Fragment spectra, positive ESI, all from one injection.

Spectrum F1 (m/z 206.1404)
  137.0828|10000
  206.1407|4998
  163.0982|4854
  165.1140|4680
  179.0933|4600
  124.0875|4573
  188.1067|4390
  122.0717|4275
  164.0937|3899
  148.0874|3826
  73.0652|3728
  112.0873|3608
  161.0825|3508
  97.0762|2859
Ion formula probably C10H16N5+. RT = 7.4 min.
Peak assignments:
  97.0762: C5H9N2+ (C5H7N3 lost)
  112.0873: C5H10N3+ (C5H6N2 lost)
  122.0717: C6H8N3+ (C4H8N2 lost)
  124.0875: C6H10N3+ (C4H6N2 lost)
  137.0828: C6H9N4+ (C4H7N lost)
  148.0874: C8H10N3+ (C2H6N2 lost)
  161.0825: C8H9N4+ (C2H7N lost)
  163.0982: C8H11N4+ (C2H5N lost)
  164.0937: C7H10N5+ (C3H6 lost)
  165.1140: C8H13N4+ (C2H3N lost)
  188.1067: C10H12N4+•
  206.1407: C10H16N5+ (precursor)

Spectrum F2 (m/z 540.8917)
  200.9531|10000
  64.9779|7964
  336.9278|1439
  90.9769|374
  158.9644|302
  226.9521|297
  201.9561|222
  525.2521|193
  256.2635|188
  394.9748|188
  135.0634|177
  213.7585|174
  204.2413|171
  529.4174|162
Reads as inorganic or metal-containing ion. RT = 7.4 min

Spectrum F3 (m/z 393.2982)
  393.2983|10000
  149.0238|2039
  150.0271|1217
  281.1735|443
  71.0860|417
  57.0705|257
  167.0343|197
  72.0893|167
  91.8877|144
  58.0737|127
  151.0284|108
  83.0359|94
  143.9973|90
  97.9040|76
Ion formula C22H42NaO4+; adduct and structure open. RT = 7.4 min

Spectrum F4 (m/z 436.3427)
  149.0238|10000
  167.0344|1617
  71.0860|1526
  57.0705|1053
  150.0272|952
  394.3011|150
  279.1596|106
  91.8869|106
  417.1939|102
Ion C26H46NO4+, likely [M+NH4]+ of C26H42O4; structure open. Class: Benzene and substituted derivatives. RT = 7.4 min.
Chance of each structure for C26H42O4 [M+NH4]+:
  11% Dinonyl phthalate, CCCCCCCCCOC(=O)c1ccccc1C(=O)OCCCCCCCCC
  5% Octyl decyl phthalate, CCCCCCCCCCOC(=O)c1ccccc1C(=O)OCCCCCCCC
  4% 1-O-heptyl 2-O-undecyl benzene-1,2-dicarboxylate, CCCCCCCCCCCOC(=O)c1ccccc1C(=O)OCCCCCCC
  3% bis(2-ethylheptyl) benzene-1,2-dicarboxylate, CCCCCC(CC)COC(=O)c1ccccc1C(=O)OCC(CC)CCCCC
  77% not listed
Peak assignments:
  57.0705: C4H9+
  71.0860: C5H11+
  149.0238: C8H5O3+
  167.0344: C8H7O4+

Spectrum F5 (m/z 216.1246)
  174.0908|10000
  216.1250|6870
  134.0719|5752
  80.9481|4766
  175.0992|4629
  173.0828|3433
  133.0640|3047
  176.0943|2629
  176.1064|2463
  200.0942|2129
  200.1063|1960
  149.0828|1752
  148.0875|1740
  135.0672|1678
Ion formula probably C11H14N5+. This spectrum alone may not be enough to confirm it. RT = 7.5 min.
Peak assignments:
  133.0640: C7H7N3+•
  134.0719: C7H8N3+ (C4H6N2 lost)
  135.0672: C6H7N4+ (C5H7N lost)
  148.0875: C8H10N3+ (C3H4N2 lost)
  149.0828: C7H9N4+ (C4H5N lost)
  173.0828: C9H9N4+ (C2H5N lost)
  174.0908: C9H10N4+•
  175.0992: C9H11N4+ (C2H3N lost)
  176.1064: C9H12N4+•
  200.0942: C10H10N5+ (CH4 lost)
  200.1063: C11H12N4+•
  216.1250: C11H14N5+ (precursor)

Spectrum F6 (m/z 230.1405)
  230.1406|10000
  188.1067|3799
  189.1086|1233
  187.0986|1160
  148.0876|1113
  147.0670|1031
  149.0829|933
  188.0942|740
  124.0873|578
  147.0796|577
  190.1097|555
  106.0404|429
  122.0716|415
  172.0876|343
Ion C12H16N5+, likely [M+H]+ of C12H15N5; structure open. This scan alone may not settle the call. RT = 7.5 min.
Peak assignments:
  106.0404: C5H4N3+ (C7H12N2 lost)
  122.0716: C6H8N3+ (C6H8N2 lost)
  124.0873: C6H10N3+ (C6H6N2 lost)
  147.0670: C7H7N4+ (C5H9N lost)
  147.0796: C8H9N3+•
  148.0876: C8H10N3+ (C4H6N2 lost)
  149.0829: C7H9N4+ (C5H7N lost)
  172.0876: C10H10N3+ (C2H6N2 lost)
  187.0986: C10H11N4+ (C2H5N lost)
  188.0942: C9H10N5+ (C3H6 lost)
  188.1067: C10H12N4+•
  230.1406: C12H16N5+ (precursor)

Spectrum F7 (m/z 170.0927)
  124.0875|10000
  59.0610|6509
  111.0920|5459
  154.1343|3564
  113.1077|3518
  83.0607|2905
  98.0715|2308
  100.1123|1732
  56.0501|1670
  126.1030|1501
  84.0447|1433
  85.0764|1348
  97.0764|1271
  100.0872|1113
Ion C7H12N3O2+, likely [M+H]+ of C7H11N3O2; structure open. RT = 7.6 min.
Chance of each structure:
  6% 1-Methyl-L-histidine, Cn1cnc(CC(N)C(=O)O)c1 as [M+H]+
  6% 3-methylhistidine, C[n+]1c[nH]cc1CC(N)C(=O)O as [M+H]+
  4% 2-(1H-imidazol-5-ylmethylamino)propanoic acid, CC(NCc1cnc[nH]1)C(=O)O as [M+H]+
  84% not listed
Peak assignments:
  56.0501: C3H6N+ (C4H6N2O2 lost)
  59.0610: C2H7N2+ (C5H5NO2 lost)
  83.0607: C4H7N2+ (C3H5NO2 lost)
  84.0447: C4H6NO+ (C3H6N2O lost)
  85.0764: C4H9N2+ (C3H3NO2 lost)
  97.0764: C5H9N2+ (C2H3NO2 lost)
  98.0715: C4H8N3+ (C3H4O2 lost)
  100.0872: C4H10N3+ (C3H2O2 lost)
  111.0920: C6H11N2+ (CHNO2 lost)
  124.0875: C6H10N3+ (CH2O2 lost)
  126.1030: C6H12N3+ (CO2 lost)

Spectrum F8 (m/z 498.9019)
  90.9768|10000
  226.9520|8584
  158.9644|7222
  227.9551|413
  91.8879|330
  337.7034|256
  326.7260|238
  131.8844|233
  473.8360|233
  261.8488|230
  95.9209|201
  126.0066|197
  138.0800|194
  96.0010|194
Probably not a sample metabolite as such: salt cluster ion, C7H3O10F6Na6+. RT = 7.6 min

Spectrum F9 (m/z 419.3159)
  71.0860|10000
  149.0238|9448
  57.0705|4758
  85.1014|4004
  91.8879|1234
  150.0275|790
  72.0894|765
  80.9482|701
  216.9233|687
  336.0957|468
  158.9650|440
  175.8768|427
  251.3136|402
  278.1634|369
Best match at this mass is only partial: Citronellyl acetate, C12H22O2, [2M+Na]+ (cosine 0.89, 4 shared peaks). Ranked ion formulas (unconfirmed): C26H43O4+ 0.72. The first would be C26H42O4 as [M+H]+. Under C26H43O4+: fragments: 149.0238 C8H5O3+, 85.1014 C6H13+, 71.0860 C5H11+, 57.0705 C4H9+. RT = 7.6 min

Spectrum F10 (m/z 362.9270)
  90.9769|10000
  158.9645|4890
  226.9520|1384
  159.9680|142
Probably not a sample metabolite as such: salt cluster ion, C5H5O10Na6+. RT = 7.6 min

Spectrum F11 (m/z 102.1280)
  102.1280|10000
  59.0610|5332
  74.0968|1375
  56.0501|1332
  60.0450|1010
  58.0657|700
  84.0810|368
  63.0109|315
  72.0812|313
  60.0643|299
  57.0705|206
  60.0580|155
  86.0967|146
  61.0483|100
Ion formula C6H16N+; adduct and structure open. RT = 7.6 min

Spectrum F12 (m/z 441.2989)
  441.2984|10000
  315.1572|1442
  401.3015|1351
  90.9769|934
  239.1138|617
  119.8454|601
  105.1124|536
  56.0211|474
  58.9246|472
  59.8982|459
Ion formula probably C26H42NaO4+. RT = 7.7 min

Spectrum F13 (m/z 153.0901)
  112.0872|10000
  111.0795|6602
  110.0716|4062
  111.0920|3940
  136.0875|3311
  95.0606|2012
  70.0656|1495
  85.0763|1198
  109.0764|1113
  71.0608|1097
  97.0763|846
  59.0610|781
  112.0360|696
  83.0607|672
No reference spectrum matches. Formula: undetermined. Neutral losses: C2H2O to 111.0795. Small ions: 136.0875 C7H10N3+, 112.0872 C5H10N3+, 111.0920 C6H11N2+, 110.0716 C5H8N3+, 109.0764 C6H9N2+, 97.0763 C5H9N2+, 95.0606 C5H7N2+, 85.0763 C4H9N2+, 83.0607 C4H7N2+, 59.0610 C2H7N2+. RT = 7.7 min

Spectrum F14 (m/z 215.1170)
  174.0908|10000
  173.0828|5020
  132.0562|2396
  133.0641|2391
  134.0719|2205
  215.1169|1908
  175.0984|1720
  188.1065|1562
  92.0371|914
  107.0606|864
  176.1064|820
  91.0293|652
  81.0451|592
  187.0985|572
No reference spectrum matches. Formula: undetermined. Neutral losses: HCN to 188.1065. Small ions: 173.0828 C9H9N4+, 107.0606 C6H7N2+, 91.0293 C5H3N2+, 81.0451 C4H5N2+. RT = 7.7 min

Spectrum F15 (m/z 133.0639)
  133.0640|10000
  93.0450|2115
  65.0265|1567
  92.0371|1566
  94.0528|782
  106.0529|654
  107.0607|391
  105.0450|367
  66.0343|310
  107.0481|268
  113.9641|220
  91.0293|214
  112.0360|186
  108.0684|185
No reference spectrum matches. Formula: undetermined. Neutral losses: HCN to 106.0529. Small ions: 105.0450 C6H5N2+, 93.0450 C5H5N2+, 91.0293 C5H3N2+, 66.0343 C4H4N+. RT = 7.7 min

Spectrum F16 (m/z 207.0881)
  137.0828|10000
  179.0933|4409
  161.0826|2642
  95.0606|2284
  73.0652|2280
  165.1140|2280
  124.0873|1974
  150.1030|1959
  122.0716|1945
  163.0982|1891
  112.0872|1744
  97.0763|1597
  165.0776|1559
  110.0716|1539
Ion C9H11N4O2+, likely [M+H]+ of C9H10N4O2; structure open. RT = 7.7 min.
Chance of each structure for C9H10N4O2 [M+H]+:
  4% O=C1CNC(=O)c2c(nc3n2CCC3)N1
  4% 1-(4,6-dimethylpyrimidin-2-yl)pyrazolidine-3,5-dione, Cc1cc(C)nc(N2NC(=O)CC2=O)n1
  3% O=C1CC(=O)N(c2n[nH]c(C3CC3)n2)C1
  89% not listed
Peak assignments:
  95.0606: C5H7N2+ (C4H4N2O2 lost)
  97.0763: C5H9N2+ (C4H2N2O2 lost)
  110.0716: C5H8N3+ (C4H3NO2 lost)
  122.0716: C6H8N3+ (C3H3NO2 lost)
  124.0873: C6H10N3+ (C3HNO2 lost)
  137.0828: C6H9N4+ (C3H2O2 lost)
  161.0826: C8H9N4+ (CH2O2 lost)
  163.0982: C8H11N4+ (CO2 lost)
  165.0776: C7H9N4O+ (C2H2O lost)
  179.0933: C8H11N4O+ (CO lost)

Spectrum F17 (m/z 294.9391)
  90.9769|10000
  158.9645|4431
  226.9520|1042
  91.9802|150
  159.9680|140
Reads as inorganic or metal-containing ion. RT = 7.8 min

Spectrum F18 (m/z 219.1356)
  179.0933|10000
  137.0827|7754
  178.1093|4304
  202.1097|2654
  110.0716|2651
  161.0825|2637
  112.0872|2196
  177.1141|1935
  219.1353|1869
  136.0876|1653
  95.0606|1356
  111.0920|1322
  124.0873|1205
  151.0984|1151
Ion formula C10H15N6+; adduct and structure open. RT = 7.8 min.
Peak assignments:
  95.0606: C5H7N2+ (C5H8N4 lost)
  110.0716: C5H8N3+ (C5H7N3 lost)
  111.0920: C6H11N2+ (C4H4N4 lost)
  112.0872: C5H10N3+ (C5H5N3 lost)
  124.0873: C6H10N3+ (C4H5N3 lost)
  136.0876: C7H10N3+ (C3H5N3 lost)
  137.0827: C6H9N4+ (C4H6N2 lost)
  151.0984: C7H11N4+ (C3H4N2 lost)
  161.0825: C8H9N4+ (C2H6N2 lost)
  178.1093: C8H12N5+ (C2H3N lost)
  202.1097: C10H12N5+ (NH3 lost)
  219.1353: C10H15N6+ (precursor)

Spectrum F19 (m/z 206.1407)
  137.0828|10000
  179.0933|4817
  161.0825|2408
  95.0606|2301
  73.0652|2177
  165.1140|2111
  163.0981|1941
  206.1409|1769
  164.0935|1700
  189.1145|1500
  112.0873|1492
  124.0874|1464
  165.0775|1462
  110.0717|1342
Ion formula probably C10H16N5+. RT = 7.8 min.
Peak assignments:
  95.0606: C5H7N2+ (C5H9N3 lost)
  110.0717: C5H8N3+ (C5H8N2 lost)
  112.0873: C5H10N3+ (C5H6N2 lost)
  124.0874: C6H10N3+ (C4H6N2 lost)
  137.0828: C6H9N4+ (C4H7N lost)
  161.0825: C8H9N4+ (C2H7N lost)
  163.0981: C8H11N4+ (C2H5N lost)
  164.0935: C7H10N5+ (C3H6 lost)
  165.1140: C8H13N4+ (C2H3N lost)
  189.1145: C10H13N4+ (NH3 lost)
  206.1409: C10H16N5+ (precursor)

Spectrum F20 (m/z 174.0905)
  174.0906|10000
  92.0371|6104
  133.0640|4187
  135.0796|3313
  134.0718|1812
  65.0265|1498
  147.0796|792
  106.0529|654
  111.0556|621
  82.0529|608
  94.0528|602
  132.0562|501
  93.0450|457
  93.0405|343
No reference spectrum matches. Formula: undetermined. Neutral losses: HCN to 147.0796. Small ions: 134.0718 C7H8N3+, 132.0562 C7H6N3+. RT = 7.8 min

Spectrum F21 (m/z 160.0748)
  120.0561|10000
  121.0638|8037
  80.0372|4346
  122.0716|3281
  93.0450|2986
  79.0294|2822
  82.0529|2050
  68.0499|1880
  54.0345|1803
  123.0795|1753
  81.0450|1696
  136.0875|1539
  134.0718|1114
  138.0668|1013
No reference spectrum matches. Formula: undetermined. Small ions: 120.0561 C6H6N3+, 93.0450 C5H5N2+, 68.0499 C4H6N+, 54.0345 C3H4N+. RT = 7.9 min

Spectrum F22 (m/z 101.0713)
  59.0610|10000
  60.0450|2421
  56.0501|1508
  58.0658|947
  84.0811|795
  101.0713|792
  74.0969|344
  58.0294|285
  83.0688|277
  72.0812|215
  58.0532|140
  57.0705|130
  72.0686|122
Ion C4H9N2O+, likely [M+H]+ of C4H8N2O; structure open. RT = 7.9 min.
Peak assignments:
  56.0501: C3H6N+ (CH3NO lost)
  58.0658: C3H8N+ (HNCO lost)
  59.0610: C2H7N2+ (C2H2O lost)
  60.0450: C2H6NO+ (C2H3N lost)
  101.0713: C4H9N2O+ (precursor)

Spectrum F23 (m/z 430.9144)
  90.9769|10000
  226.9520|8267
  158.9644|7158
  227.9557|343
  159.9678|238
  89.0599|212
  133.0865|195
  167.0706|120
Probably not a sample metabolite as such: salt cluster ion, C6H6O12Na7+. RT = 7.9 min

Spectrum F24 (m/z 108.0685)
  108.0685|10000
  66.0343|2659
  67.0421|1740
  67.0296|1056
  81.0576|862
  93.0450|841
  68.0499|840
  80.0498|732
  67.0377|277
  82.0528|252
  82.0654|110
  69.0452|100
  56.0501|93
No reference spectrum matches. Formula: undetermined. Neutral losses: HCN to 81.0576. Small ions: 93.0450 C5H5N2+, 80.0498 C5H6N+, 68.0499 C4H6N+, 67.0296 C3H3N2+, 66.0343 C4H4N+. RT = 7.9 min

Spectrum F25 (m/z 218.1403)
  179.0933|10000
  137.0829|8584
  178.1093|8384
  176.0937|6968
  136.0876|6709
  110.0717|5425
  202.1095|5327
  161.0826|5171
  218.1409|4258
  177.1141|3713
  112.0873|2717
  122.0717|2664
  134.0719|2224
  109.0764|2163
Ion formula probably C11H16N5+. This spectrum alone may not be enough to confirm it. RT = 7.9 min.
Peak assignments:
  109.0764: C6H9N2+ (C5H7N3 lost)
  110.0717: C5H8N3+ (C6H8N2 lost)
  112.0873: C5H10N3+ (C6H6N2 lost)
  122.0717: C6H8N3+ (C5H8N2 lost)
  134.0719: C7H8N3+ (C4H8N2 lost)
  136.0876: C7H10N3+ (C4H6N2 lost)
  137.0829: C6H9N4+ (C5H7N lost)
  161.0826: C8H9N4+ (C3H7N lost)
  176.0937: C8H10N5+ (C3H6 lost)
  178.1093: C8H12N5+ (C3H4 lost)
  202.1095: C10H12N5+ (CH4 lost)
  218.1409: C11H16N5+ (precursor)

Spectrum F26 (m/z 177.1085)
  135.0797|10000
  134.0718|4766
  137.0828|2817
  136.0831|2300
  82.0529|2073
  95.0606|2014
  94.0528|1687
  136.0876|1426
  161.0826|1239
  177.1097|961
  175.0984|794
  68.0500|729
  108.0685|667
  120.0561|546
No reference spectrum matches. Formula: undetermined. RT = 8.0 min

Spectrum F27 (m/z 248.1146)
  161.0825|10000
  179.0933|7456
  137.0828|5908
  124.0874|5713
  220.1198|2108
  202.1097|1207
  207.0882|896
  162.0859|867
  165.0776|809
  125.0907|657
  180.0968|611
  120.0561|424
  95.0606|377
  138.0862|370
Ion formula probably C11H14N5O2+. RT = 8.0 min.
Peak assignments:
  120.0561: C6H6N3+ (C5H8N2O2 lost)
  124.0874: C6H10N3+ (C5H4N2O2 lost)
  137.0828: C6H9N4+ (C5H5NO2 lost)
  161.0825: C8H9N4+ (C3H5NO2 lost)
  165.0776: C7H9N4O+ (C4H5NO lost)
  179.0933: C8H11N4O+ (C3H3NO lost)
  202.1097: C10H12N5+ (CH2O2 lost)
  207.0882: C9H11N4O2+ (C2H3N lost)
  220.1198: C10H14N5O+ (CO lost)

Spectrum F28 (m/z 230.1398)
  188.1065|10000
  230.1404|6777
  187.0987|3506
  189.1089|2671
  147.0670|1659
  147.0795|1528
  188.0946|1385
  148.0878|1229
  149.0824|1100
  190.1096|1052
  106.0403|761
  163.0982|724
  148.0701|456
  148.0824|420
Ion formula probably C12H16N5+. This scan alone may not settle the call. RT = 8.1 min.
Peak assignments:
  106.0403: C5H4N3+ (C7H12N2 lost)
  147.0670: C7H7N4+ (C5H9N lost)
  147.0795: C8H9N3+•
  148.0878: C8H10N3+ (C4H6N2 lost)
  149.0824: C7H9N4+ (C5H7N lost)
  163.0982: C8H11N4+ (C4H5N lost)
  187.0987: C10H11N4+ (C2H5N lost)
  188.0946: C9H10N5+ (C3H6 lost)
  188.1065: C10H12N4+•
  230.1404: C12H16N5+ (precursor)

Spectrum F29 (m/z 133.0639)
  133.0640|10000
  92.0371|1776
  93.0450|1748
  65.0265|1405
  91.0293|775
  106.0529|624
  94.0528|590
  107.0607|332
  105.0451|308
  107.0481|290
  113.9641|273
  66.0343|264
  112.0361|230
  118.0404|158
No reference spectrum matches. Formula: undetermined. Neutral losses: HCN to 106.0529. Small ions: 118.0404 C6H4N3+, 105.0451 C6H5N2+, 93.0450 C5H5N2+, 91.0293 C5H3N2+, 66.0343 C4H4N+. RT = 8.1 min

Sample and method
Organism or sample type: Homo sapiens
Acquired on: Q Exactive
Sample: extract: methanol-water (1:1); treatment: vegan diet; material form: aqueous; method: Q Exactive, C18 reverse phase, positive mode; material: feces
Dataset: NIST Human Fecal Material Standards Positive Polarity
